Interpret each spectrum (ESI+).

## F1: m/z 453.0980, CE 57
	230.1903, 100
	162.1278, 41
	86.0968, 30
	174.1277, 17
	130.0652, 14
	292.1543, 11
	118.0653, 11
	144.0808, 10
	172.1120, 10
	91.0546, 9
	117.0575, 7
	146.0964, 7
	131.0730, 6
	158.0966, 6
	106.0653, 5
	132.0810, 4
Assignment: Low-mass fragments fit 174.1277 C12H16N+, 172.1120 C12H14N+, 162.1278 C11H16N+, 158.0966 C11H12N+, 146.0964 C10H12N+, 144.0808 C10H10N+, 130.0652 C9H8N+, 118.0653 C8H8N+, 106.0653 C7H8N+, 91.0546 C7H7+, 86.0968 C5H12N+. Formula: undetermined. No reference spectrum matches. The spectrum may be mixed. Retention 24 s.

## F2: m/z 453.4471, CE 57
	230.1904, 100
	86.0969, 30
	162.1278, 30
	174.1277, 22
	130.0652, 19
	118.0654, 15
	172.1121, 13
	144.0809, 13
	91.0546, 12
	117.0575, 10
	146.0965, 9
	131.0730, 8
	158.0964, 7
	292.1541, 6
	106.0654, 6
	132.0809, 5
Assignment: Low-mass fragments fit 174.1277 C12H16N+, 172.1121 C12H14N+, 162.1278 C11H16N+, 158.0964 C11H12N+, 146.0965 C10H12N+, 144.0809 C10H10N+, 132.0809 C9H10N+, 130.0652 C9H8N+, 118.0654 C8H8N+, 106.0654 C7H8N+, 91.0546 C7H7+, 86.0969 C5H12N+. Formula: undetermined. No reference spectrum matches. The spectrum may be mixed. Retention 25 s.

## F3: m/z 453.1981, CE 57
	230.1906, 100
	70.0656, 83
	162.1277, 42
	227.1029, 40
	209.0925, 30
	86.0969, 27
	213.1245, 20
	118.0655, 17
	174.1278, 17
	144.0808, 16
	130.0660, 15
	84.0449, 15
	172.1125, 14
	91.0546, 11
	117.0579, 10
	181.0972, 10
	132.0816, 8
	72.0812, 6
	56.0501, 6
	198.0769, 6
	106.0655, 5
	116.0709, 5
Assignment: Tentative composition C20H29N4O8+. Retention 66 s.
Annotated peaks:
230.1906 C16H24N+
227.1029 C10H15N2O4+
213.1245 C10H17N2O3+
209.0925 C10H13N2O3+
198.0769 C9H12NO4+
181.0972 C9H13N2O2+
174.1278 C12H16N+
172.1125 C12H14N+
162.1277 C11H16N+
144.0808 C10H10N+
132.0816 C9H10N+
130.0660 C9H8N+
118.0655 C8H8N+
117.0579 C8H7N+•
116.0709 C5H10NO2+
106.0655 C7H8N+
91.0546 C7H7+
86.0969 C5H12N+
84.0449 C4H6NO+
72.0812 C4H10N+
70.0656 C4H8N+
56.0501 C3H6N+

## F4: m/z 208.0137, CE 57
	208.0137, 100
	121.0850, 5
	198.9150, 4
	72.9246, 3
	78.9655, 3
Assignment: Reads as inorganic or metal-containing ion. Retention 139 s.

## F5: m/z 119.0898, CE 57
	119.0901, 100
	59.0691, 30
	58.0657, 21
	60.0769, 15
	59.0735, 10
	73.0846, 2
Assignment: The ion is C5H12NO2+. What was isolated is the M+1 isotope of that ion. Retention 149 s.

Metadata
Mass spectrometer: Thermo Q Exactive HF hybrid Orbitrap
Run details: treatment: Repaglinide; run type: medium control; medium: Brain Heart Infusion; dose: 20 µM; material: bacterial growth medium; chromatography: HILIC; ACQUITY UPLC BEH Amide (150 x 2.1mm,1.7um)
Project: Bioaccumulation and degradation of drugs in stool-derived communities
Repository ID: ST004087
